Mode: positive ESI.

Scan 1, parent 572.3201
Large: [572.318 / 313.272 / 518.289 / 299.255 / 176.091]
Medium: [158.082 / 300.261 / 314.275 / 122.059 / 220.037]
Mass differences fit 3 H2O to 518.289. Formula: undetermined. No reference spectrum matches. RT 328 s.

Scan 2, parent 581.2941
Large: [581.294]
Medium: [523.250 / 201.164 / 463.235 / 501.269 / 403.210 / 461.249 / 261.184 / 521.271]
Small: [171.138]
Mass differences fit C2H4O2 to 521.271. Low-mass fragments fit 171.138 C10H19O2+. Formula: undetermined. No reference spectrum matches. RT 329 s.

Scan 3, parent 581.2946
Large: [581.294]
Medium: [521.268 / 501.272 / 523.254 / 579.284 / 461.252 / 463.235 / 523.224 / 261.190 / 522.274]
Best ion formula, uncertain: C30H45O11+. This scan alone may not settle the call. RT 330 s.

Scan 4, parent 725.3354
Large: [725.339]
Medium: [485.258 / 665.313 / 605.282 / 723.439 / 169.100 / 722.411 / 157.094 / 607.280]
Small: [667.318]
Mass differences fit C2H4O2 to 665.313. Best ion formula, uncertain: C34H54NaO15+. RT 330 s.

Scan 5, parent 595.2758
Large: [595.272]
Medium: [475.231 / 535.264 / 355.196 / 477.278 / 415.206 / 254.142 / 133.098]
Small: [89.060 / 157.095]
Peaks explained: 475.231 C26H35O8+, 355.196 C15H31O9+. Best ion formula, uncertain: C30H43O12+. RT 330 s.

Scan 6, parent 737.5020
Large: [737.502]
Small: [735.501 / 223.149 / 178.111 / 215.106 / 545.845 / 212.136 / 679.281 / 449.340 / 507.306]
Best ion formula, uncertain: C36H74NaO13+. This ion alone may not settle the call. RT 331 s.

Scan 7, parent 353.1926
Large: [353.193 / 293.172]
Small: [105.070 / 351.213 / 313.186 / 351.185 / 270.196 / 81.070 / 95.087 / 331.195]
Mass differences fit C2H4O2 to 293.172. Assigned ions: 105.070 C8H9+, 81.070 C6H9+. Best ion formula, uncertain: C17H30NaO6+. Confidence 0.87. RT 332 s.

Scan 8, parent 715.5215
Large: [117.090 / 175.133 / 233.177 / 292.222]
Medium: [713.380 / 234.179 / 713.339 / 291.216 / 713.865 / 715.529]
Best ion formula, uncertain: C36H75O13+. Some main peaks are unassigned, so the spectrum may be mixed. RT 332 s.

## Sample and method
Species: Homo sapiens
Mass spectrometer: maXis
Preparation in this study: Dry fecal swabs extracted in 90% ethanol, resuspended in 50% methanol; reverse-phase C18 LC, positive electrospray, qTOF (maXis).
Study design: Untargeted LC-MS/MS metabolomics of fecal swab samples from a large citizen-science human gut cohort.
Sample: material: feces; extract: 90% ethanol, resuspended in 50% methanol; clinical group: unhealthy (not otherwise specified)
Data set: AmericanGut3K dataset
